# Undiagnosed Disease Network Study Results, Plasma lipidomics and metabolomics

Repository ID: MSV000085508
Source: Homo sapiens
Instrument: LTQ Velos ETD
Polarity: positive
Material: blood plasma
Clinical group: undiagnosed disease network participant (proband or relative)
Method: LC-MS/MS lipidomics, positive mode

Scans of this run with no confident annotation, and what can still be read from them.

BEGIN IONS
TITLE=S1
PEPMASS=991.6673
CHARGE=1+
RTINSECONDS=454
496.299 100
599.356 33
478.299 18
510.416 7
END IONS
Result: Ion formula C48H101N2O14P2+; adduct and structure open. A better scan would help confirm this.

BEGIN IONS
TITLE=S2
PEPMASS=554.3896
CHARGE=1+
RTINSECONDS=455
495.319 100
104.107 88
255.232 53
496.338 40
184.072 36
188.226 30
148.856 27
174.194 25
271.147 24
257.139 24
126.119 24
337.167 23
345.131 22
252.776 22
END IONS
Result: Tentative composition C26H57N3O7P+. A better scan would help confirm this.
Peaks: 496.338 C24H51NO7P+; 495.319 C23H48N2O7P+; 271.147 C21H19+; 255.232 C16H31O2+; 184.072 C7H10N3O3+; 104.107 C5H14NO+

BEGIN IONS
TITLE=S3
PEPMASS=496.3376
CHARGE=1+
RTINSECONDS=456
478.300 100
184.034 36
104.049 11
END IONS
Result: Tentative composition C24H51NO7P+. This ion alone may not settle the call. Much of the strong signal is not assigned to this ion.
